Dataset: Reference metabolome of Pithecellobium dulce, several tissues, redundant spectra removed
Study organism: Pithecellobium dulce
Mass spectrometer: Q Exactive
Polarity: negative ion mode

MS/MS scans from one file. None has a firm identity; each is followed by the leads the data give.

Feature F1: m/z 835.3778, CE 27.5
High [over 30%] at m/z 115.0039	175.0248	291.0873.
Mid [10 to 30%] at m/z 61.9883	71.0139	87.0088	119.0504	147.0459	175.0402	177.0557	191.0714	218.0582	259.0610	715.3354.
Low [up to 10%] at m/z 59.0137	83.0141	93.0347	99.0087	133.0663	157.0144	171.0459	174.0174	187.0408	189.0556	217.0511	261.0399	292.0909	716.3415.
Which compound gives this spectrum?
Small ions: 157.0144 C6H5O5-, 115.0039 C4H3O4-, 99.0087 C4H3O3-, 93.0347 C6H5O-, 87.0088 C3H3O3-, 83.0141 C4H3O2-, 71.0139 C3H3O2-, 59.0137 C2H3O2-. No confident formula. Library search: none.

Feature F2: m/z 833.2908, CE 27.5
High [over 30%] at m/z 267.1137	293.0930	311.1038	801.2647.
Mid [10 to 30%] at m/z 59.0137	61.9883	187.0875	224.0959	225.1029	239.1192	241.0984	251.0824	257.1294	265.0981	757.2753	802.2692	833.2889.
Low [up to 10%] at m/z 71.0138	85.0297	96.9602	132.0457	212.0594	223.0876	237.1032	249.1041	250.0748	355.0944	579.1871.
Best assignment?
Losses from the precursor: CH4O to 801.2647. Small ions: 71.0138 C3H3O2-, 59.0137 C2H3O2-. No confident formula. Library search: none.

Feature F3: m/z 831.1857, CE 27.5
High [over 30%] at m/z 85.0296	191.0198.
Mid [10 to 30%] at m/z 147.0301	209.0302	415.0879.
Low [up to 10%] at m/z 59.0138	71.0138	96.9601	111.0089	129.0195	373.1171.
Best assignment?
Small ions: 147.0301 C5H7O5-, 129.0195 C5H5O4-, 85.0296 C4H5O2-. No confident formula. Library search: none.

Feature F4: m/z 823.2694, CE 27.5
High [over 30%] at m/z 148.0532 [C9H8O2-•]	163.0767 [C10H11O2-].
Low [up to 10%] at m/z 59.0138 [C2H3O2-]	149.0562	164.0799.
What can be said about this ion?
Best ion formula, uncertain: C38H47O20-.
Chance of each structure for C19H24O10 [2M-H]-: 0.30 C=CCc1ccc(OC2OC(COC(=O)CC(=O)O)C(O)C(O)C2O)c(OC)c1; 0.70 not listed

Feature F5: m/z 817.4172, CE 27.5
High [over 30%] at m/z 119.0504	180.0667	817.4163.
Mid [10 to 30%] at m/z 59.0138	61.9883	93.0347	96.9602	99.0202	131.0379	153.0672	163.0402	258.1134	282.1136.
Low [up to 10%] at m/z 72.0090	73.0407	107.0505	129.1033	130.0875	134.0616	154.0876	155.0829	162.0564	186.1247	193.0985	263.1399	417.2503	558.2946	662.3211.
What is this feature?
Small ions: 155.0829 C7H11N2O2-, 154.0876 C8H12NO2-, 153.0672 C7H9N2O2-, 130.0875 C6H12NO2-, 129.1033 C6H13N2O-, 107.0505 C7H7O-, 99.0202 C3H3N2O2-, 93.0347 C6H5O-, 73.0407 C2H5N2O-, 72.0090 C2H2NO2-, 59.0138 C2H3O2-. Often a marker: 93.0347 (phenolate); isomers are possible. No confident formula. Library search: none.

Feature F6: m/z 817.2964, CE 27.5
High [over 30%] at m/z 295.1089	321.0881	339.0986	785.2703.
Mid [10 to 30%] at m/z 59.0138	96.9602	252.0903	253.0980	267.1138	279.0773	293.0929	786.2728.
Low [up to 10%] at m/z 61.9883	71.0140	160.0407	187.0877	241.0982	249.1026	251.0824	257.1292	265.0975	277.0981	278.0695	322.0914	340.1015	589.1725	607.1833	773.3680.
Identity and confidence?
Losses from the precursor: CH4O to 785.2703. Small ions: 59.0138 C2H3O2-. No confident formula. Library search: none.

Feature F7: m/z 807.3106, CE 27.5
High [over 30%] at m/z 59.0138 [C2H3O2-]	71.0139 [C3H3O2-]	89.0245 [C3H5O3-]	101.0246 [C4H5O3-]	113.0246 [C5H5O3-]	119.0352 [C4H7O4-]	179.0562 [C6H11O6-].
Mid [10 to 30%] at m/z 85.0296 [C4H5O2-]	96.9602	161.0457 [C6H9O5-]	537.2123 [C30H33O9-].
Low [up to 10%] at m/z 58.0059	61.9884	72.9931 [C2HO3-]	87.0088 [C3H3O3-]	95.0141 [C5H3O2-]	131.0353 [C5H7O4-]	143.0352 [C6H7O4-]	149.0455	359.1501	538.2160.
What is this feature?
Best ion formula, uncertain: C39H51O18-. The call may need more than this one scan.

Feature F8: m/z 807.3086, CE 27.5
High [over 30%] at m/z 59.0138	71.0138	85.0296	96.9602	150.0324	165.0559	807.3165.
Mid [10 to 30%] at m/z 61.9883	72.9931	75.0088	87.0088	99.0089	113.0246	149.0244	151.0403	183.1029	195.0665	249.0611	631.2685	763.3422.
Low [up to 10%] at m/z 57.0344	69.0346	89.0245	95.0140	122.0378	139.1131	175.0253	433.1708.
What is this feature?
Small ions: 139.1131 C9H15O-, 113.0246 C5H5O3-, 99.0089 C4H3O3-, 95.0140 C5H3O2-, 89.0245 C3H5O3-, 87.0088 C3H3O3-, 85.0296 C4H5O2-, 75.0088 C2H3O3-, 72.9931 C2HO3-, 71.0138 C3H3O2-, 69.0346 C4H5O-, 59.0138 C2H3O2-, 57.0344 C3H5O-. Often a marker: 113.0246 (hexuronic acid or hexose fragment); isomers are possible. No confident formula. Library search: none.

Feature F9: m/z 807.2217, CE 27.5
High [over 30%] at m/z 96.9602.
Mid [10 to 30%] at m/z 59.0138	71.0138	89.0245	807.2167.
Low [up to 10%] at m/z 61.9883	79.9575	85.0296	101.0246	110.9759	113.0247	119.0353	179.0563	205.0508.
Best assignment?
Small ions: 119.0353 C4H7O4-, 113.0247 C5H5O3-, 101.0246 C4H5O3-, 89.0245 C3H5O3-, 85.0296 C4H5O2-, 71.0138 C3H3O2-, 59.0138 C2H3O2-. Often a marker: 89.0245 (lactate); isomers are possible. No confident formula. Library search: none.

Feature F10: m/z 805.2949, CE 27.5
High [over 30%] at m/z 59.0138 [C2H3O2-]	71.0138 [C3H3O2-]	89.0245 [C3H5O3-]	101.0246 [C4H5O3-]	119.0352 [C4H7O4-].
Mid [10 to 30%] at m/z 85.0296 [C4H5O2-]	113.0246 [C5H5O3-]	179.0562 [C6H11O6-].
Low [up to 10%] at m/z 58.0060	72.9932 [C2HO3-]	87.0089 [C3H3O3-]	95.0139 [C5H3O2-]	96.9602	131.0351 [C5H7O4-]	143.0352 [C6H7O4-]	149.0458	161.0457 [C6H9O5-]	166.0273	207.0665	416.1480.
Which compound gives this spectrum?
Best ion formula, uncertain: C39H49O18-. The call may need more than this one scan.

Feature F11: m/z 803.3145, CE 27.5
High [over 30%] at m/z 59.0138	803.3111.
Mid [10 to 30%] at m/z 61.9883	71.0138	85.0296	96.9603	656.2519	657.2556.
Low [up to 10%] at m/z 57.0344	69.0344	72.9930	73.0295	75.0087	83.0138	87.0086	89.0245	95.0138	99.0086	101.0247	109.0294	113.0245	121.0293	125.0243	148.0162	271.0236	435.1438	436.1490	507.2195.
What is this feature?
Small ions: 125.0243 C6H5O3-, 113.0245 C5H5O3-, 109.0294 C6H5O2-, 101.0247 C4H5O3-, 99.0086 C4H3O3-, 95.0138 C5H3O2-, 89.0245 C3H5O3-, 87.0086 C3H3O3-, 85.0296 C4H5O2-, 83.0138 C4H3O2-, 75.0087 C2H3O3-, 73.0295 C3H5O2-, 72.9930 C2HO3-, 71.0138 C3H3O2-, 69.0344 C4H5O-, 59.0138 C2H3O2-, 57.0344 C3H5O-. Often a marker: 113.0245 (hexuronic acid or hexose fragment), 89.0245 (lactate); isomers are possible. No confident formula. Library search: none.

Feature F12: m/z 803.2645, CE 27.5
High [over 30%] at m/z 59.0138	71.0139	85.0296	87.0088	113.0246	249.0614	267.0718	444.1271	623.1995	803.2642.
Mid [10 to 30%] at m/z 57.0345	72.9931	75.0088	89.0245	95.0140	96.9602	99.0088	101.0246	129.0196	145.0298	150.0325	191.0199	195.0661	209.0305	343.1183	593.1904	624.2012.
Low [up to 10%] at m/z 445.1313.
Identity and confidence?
Small ions: 129.0196 C5H5O4-, 113.0246 C5H5O3-, 101.0246 C4H5O3-, 99.0088 C4H3O3-, 95.0140 C5H3O2-, 89.0245 C3H5O3-, 87.0088 C3H3O3-, 85.0296 C4H5O2-, 75.0088 C2H3O3-, 72.9931 C2HO3-, 71.0139 C3H3O2-, 59.0138 C2H3O2-, 57.0345 C3H5O-. Often a marker: 113.0246 (hexuronic acid or hexose fragment), 89.0245 (lactate); isomers are possible. No confident formula. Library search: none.

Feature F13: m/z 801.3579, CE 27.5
High [over 30%] at m/z 59.0138 [C2H3O2-].
Mid [10 to 30%] at m/z 71.0139 [C3H3O2-]	593.3336 [C32H49O10-]	611.3451 [C32H51O11-]	653.3548 [C34H53O12-]	671.3656 [C34H55O13-].
Low [up to 10%] at m/z 61.9883	73.0295	85.0296 [C4H5O2-]	89.0246 [C3H5O3-]	101.0245 [C4H5O3-]	113.0247 [C5H5O3-]	161.0458	612.3486	629.3551 [C32H53O12-].
Identity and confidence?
Best ion formula, uncertain: C38H57O18-.

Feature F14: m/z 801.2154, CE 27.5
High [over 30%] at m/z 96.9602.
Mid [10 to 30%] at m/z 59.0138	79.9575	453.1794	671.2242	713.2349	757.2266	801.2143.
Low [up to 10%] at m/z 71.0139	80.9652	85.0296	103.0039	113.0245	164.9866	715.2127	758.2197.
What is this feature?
Losses from the precursor: CO2 to 757.2266. Small ions: 103.0039 C3H3O4-, 85.0296 C4H5O2-, 71.0139 C3H3O2-, 59.0138 C2H3O2-. No confident formula. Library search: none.

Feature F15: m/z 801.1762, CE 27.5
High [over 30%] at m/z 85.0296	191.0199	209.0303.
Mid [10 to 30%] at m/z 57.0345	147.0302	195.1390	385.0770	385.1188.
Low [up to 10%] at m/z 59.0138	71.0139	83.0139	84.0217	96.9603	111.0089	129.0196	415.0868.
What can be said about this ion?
Small ions: 147.0302 C5H7O5-, 129.0196 C5H5O4-, 111.0089 C5H3O3-, 85.0296 C4H5O2-, 71.0139 C3H3O2-, 59.0138 C2H3O2-, 57.0345 C3H5O-. No confident formula. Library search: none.

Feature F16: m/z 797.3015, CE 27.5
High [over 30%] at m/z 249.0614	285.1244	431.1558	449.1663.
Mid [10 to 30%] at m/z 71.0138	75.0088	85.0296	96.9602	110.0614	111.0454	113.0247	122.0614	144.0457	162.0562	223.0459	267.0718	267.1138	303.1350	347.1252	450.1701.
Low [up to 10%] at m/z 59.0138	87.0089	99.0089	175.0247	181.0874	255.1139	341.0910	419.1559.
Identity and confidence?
Small ions: 122.0614 C7H8NO-, 113.0247 C5H5O3-, 111.0454 C6H7O2-, 110.0614 C6H8NO-, 99.0089 C4H3O3-, 87.0089 C3H3O3-, 85.0296 C4H5O2-, 75.0088 C2H3O3-, 71.0138 C3H3O2-, 59.0138 C2H3O2-. Often a marker: 113.0247 (hexuronic acid or hexose fragment); isomers are possible. No confident formula. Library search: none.

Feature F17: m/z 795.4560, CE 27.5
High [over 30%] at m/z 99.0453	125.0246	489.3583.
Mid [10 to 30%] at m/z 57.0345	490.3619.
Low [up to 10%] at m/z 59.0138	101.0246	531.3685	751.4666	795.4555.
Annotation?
Small ions: 125.0246 C6H5O3-, 101.0246 C4H5O3-, 99.0453 C5H7O2-, 59.0138 C2H3O2-, 57.0345 C3H5O-. No confident formula. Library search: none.

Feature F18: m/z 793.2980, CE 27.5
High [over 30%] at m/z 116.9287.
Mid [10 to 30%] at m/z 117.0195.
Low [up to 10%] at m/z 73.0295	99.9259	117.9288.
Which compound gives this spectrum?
Small ions: 117.0195 C4H5O4-, 73.0295 C3H5O2-. No confident formula. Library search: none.

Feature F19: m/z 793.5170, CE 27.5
High [over 30%] at m/z 80.9652 [HO3S-]	793.5161 [C41H77O12S- (precursor)].
Mid [10 to 30%] at m/z 71.0138 [C3H3O2-]	79.9575	94.9811 [CH3O3S-]	164.9862 [C4H5O5S-]	225.0070 [C6H9O7S-].
Low [up to 10%] at m/z 61.9883	78.9859 [CH3O2S-]	85.0299	87.0089 [C3H3O3-]	122.9761 [C2H3O4S-]	134.9758 [C3H3O4S-]	148.9919 [C4H5O4S-]	152.9861 [C3H5O5S-]	206.9972	394.3044	537.2666	773.5383.
Annotation?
C41H77O12S-; most likely C41H78O12S as [M-H]-. No structure assigned. Class: Glycerolipids.
